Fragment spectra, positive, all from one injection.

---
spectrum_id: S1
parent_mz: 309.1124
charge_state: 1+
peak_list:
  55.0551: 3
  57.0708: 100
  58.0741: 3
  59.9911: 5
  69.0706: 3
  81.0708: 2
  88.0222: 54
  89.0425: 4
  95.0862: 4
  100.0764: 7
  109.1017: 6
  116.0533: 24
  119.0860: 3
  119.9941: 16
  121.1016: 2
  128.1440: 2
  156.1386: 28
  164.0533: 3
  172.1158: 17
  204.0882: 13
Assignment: Low-mass fragments fit 156.1386 C9H18NO+, 109.1017 C8H13+, 100.0764 C5H10NO+. Retention 26.3 min.

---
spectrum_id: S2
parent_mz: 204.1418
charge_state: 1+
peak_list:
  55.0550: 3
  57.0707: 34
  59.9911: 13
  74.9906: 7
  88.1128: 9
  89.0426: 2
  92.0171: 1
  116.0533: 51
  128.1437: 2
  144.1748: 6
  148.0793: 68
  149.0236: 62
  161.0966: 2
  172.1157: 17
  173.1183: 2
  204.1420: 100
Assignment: Peaks explained: 172.1157 C9H18NS+, 148.0793 C6H14NOS+, 116.0533 C5H10NS+, 57.0707 C4H9+. Tentatively O-methyl N,N-dibutylcarbamothioate, CCCCN(CCCC)C(=S)OC or a related isomer (C10H21NOS, [M+H]+). Retention 27.8 min.
Chance of each structure for C10H21NOS [M+H]+: 0.40 O-methyl N,N-dibutylcarbamothioate, CCCCN(CCCC)C(=S)OC | 0.60 something else

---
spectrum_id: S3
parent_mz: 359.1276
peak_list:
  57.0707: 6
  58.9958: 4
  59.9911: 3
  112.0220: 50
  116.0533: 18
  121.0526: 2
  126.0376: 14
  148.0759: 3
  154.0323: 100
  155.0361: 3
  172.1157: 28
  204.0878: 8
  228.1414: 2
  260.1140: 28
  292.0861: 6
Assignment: Ranked ion formulas (unconfirmed): C15H23N2O6S+, score 0.13. Low-mass fragments fit 57.0707 C4H9+. Retention 27.5 min.

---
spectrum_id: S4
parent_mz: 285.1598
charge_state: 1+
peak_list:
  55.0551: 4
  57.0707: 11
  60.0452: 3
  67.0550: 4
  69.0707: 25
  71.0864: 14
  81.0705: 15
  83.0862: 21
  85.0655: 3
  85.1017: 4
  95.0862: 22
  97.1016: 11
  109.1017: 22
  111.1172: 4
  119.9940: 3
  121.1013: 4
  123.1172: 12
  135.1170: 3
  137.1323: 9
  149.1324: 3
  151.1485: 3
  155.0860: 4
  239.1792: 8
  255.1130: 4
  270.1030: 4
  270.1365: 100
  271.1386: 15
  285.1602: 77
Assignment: Fragment formulas: 109.1017 C8H13+, 95.0862 C7H11+, 69.0707 C5H9+. Composition C17H21N2O2+; not identified further. Retention 28.2 min.

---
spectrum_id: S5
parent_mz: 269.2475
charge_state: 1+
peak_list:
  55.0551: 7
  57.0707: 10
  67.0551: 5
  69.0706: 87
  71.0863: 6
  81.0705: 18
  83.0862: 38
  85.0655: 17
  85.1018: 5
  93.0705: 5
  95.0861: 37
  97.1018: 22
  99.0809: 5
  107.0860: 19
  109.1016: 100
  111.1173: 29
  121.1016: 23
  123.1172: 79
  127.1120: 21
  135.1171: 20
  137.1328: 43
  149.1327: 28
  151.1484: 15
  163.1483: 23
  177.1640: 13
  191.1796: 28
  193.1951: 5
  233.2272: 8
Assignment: Fragment formulas: 137.1328 C10H17+, 123.1172 C9H15+, 109.1016 C8H13+, 95.0861 C7H11+, 83.0862 C6H11+, 69.0706 C5H9+. Ion C17H33O2+, likely [M+H]+ of C17H32O2; structure open. Retention 26.3 min.
Chance of each structure for C17H32O2 [M+H]+: 0.16 CC(O)CC1C(C)(O)CCC2C(C)(C)CCCC21C | 0.84 something else

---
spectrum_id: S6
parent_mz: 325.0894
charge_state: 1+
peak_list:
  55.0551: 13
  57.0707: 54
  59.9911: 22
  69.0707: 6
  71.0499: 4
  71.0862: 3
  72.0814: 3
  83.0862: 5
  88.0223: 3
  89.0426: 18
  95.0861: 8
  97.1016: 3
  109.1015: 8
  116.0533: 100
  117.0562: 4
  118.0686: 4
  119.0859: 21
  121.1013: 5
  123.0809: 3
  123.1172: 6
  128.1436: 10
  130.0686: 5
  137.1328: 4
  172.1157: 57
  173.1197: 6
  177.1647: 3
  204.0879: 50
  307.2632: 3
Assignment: Low-mass fragments fit 123.1172 C9H15+, 119.0859 C9H11+, 109.1015 C8H13+, 95.0861 C7H11+, 69.0707 C5H9+. Retention 28.2 min.

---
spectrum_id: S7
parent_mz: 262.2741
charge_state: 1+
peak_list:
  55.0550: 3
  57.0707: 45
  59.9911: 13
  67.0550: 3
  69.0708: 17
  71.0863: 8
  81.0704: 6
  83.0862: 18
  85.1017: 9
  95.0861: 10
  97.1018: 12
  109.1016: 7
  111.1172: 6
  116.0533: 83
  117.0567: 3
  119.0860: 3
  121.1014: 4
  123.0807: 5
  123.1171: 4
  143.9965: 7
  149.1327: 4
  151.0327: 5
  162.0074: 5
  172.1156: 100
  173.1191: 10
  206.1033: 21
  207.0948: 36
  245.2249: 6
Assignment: Tentative composition C15H36NO2+. This ion alone may not settle the call. Some main peaks are unassigned, so the spectrum may be mixed. Retention 26.7 min.

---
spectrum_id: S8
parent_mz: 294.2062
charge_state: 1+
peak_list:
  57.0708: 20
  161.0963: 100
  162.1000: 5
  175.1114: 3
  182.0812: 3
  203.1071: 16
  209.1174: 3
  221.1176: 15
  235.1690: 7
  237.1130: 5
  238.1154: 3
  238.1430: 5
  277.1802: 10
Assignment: Peaks explained: 277.1802 C17H25O3+, 221.1176 C13H17O3+, 161.0963 C11H13O+, 57.0708 C4H9+. Ion C17H28NO3+, likely [M+NH4]+ of C17H24O3; structure open. Retention 25.8 min.

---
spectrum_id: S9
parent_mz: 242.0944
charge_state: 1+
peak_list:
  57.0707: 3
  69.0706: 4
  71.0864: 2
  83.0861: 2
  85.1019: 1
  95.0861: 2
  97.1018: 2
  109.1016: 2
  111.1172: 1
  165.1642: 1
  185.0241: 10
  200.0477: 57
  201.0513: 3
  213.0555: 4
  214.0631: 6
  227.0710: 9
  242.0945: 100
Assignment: [M+H]+ of C12H16ClNO2; best candidate, uncertain: ethyl 4-[2-chloroethyl(methyl)amino]benzoate, CCOC(=O)c1ccc(N(C)CCCl)cc1. This scan alone may not settle the call. Retention 25.6 min.
Chance of each structure for C12H16ClNO2 [M+H]+: 0.55 ethyl 4-[2-chloroethyl(methyl)amino]benzoate, CCOC(=O)c1ccc(N(C)CCCl)cc1 | 0.45 something else

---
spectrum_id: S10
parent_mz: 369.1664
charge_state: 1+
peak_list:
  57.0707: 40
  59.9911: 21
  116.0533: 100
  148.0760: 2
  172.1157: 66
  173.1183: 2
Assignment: Ranked ion formulas (unconfirmed): C18H29N2O2S2+, score 0.82. Top candidate: [M+H]+ of C18H28N2O2S2. Under C18H29N2O2S2+: peaks explained: 172.1157 C9H18NS+, 116.0533 C5H10NS+, 59.9911 CH2NS+, 57.0707 C4H9+. Retention 26.3 min.

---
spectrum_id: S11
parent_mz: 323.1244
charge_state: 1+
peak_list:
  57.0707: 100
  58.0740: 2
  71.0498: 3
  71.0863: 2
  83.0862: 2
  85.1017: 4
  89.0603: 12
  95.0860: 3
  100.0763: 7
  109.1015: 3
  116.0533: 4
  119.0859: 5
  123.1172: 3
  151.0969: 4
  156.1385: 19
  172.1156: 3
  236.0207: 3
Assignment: Fragments: 156.1385 C9H18NO+, 57.0707 C4H9+. Tentative composition C16H23N2OS2+. Retention 27.8 min.
Chance of each structure for C16H22N2OS2 [M+H]+: 0.11 CCCCN(CCCC)C(=O)Sc1nc2ccccc2s1 (in silico) | 0.03 CC(C)CN(CC(C)C)C(=O)Sc1nc2ccccc2s1 (in silico) | 0.86 something else

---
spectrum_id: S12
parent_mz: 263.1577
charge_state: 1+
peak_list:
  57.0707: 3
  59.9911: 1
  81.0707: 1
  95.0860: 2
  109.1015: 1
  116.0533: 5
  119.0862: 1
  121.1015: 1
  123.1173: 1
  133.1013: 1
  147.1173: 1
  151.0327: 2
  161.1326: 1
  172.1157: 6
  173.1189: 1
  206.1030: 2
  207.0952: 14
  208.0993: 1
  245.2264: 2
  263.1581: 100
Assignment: Ion C15H23N2S+, likely [M+H]+ of C15H22N2S; structure open. Retention 26.4 min.
Chance of each structure for C15H22N2S [M+H]+: 0.24 N,N-dibutyl-1,3-benzothiazol-2-amine, CCCCN(CCCC)c1nc2ccccc2s1 | 0.04 N,N-bis(2-methylpropyl)-1,3-benzothiazol-2-amine, CC(C)CN(CC(C)C)c1nc2ccccc2s1 | 0.72 something else

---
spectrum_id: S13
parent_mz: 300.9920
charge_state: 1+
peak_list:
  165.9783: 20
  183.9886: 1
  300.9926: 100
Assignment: Ion C14H9N2S3+, likely [M+H]+ of C14H8N2S3; structure open. Retention 27.3 min.
Chance of each structure for C14H8N2S3 [M+H]+: 0.19 2-(1,3-benzothiazol-2-ylsulfanyl)-1,3-benzothiazole, c1ccc2sc(Sc3nc4ccccc4s3)nc2c1 | 0.06 1-isothiocyanato-4-(4-isothiocyanatophenyl)sulfanylbenzene, S=C=Nc1ccc(Sc2ccc(N=C=S)cc2)cc1 | 0.75 something else

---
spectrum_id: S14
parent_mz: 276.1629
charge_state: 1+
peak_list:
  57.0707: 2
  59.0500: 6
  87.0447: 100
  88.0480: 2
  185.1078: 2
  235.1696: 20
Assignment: Ranked ion formulas (unconfirmed): C13H26NO3S+, score 0.60. Top candidate: [M+H]+ of C13H25NO3S. Under C13H26NO3S+: fragment formulas: 87.0447 C4H7O2+, 59.0500 C3H7O+. Retention 26.4 min.

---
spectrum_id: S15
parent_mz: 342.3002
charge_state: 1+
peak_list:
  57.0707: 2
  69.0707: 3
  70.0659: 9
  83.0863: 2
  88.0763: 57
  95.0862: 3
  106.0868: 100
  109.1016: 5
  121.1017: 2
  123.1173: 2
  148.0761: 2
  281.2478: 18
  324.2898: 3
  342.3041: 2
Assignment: Fragment formulas: 109.1016 C8H13+, 106.0868 C4H12NO2+, 88.0763 C4H10NO+, 70.0659 C4H8N+. Ion C20H40NO3+, likely [M+H]+ of C20H39NO3; structure open. Class: Fatty Acyls. Retention 27.1 min.

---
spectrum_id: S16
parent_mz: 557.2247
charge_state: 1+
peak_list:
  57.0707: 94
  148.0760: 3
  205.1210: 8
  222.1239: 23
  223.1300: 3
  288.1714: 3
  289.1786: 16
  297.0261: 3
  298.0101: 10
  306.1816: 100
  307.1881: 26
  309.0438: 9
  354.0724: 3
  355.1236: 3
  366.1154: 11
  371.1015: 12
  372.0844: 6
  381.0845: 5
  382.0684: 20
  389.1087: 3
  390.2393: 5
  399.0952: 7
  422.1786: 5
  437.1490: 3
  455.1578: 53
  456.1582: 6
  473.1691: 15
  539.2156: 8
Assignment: Fragments: 473.1691 C23H29N4O3S2+, 455.1578 C23H27N4O2S2+, 371.1015 C18H19N4OS2+, 289.1786 C14H29N2S2+, 222.1239 C11H16N3O2+, 57.0707 C4H9+. Tentative composition C28H37N4O4S2+. Retention 27.9 min.

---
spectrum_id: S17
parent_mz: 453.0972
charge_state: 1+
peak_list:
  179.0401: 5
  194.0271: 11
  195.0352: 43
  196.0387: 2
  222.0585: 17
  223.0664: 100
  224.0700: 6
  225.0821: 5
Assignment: Likely siloxane background ion. Retention 26.6 min.

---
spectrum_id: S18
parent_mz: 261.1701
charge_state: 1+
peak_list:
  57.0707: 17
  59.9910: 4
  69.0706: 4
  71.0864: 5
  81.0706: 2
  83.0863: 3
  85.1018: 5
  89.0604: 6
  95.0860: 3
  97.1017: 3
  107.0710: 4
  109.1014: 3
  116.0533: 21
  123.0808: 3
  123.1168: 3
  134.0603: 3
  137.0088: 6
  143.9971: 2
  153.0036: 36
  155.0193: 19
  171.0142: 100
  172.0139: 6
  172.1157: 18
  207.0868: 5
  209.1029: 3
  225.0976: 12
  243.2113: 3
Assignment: Low-mass fragments fit 89.0604 C4H9O2+, 85.1018 C6H13+, 71.0864 C5H11+. Retention 28.2 min.

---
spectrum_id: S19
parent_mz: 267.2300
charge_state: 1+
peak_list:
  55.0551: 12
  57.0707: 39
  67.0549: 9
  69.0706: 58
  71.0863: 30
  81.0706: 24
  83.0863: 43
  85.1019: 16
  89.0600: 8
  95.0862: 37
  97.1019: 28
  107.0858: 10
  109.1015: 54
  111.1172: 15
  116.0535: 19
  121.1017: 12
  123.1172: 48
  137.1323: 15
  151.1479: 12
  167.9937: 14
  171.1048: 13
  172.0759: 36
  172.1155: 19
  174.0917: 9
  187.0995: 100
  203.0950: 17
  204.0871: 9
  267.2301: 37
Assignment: Low-mass fragments fit 89.0600 C4H9O2+, 85.1019 C6H13+, 71.0863 C5H11+, 67.0549 C5H7+. Retention 26.8 min.

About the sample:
Source given for the study: environmental samples
Method: hydroxyl derivatization
Project: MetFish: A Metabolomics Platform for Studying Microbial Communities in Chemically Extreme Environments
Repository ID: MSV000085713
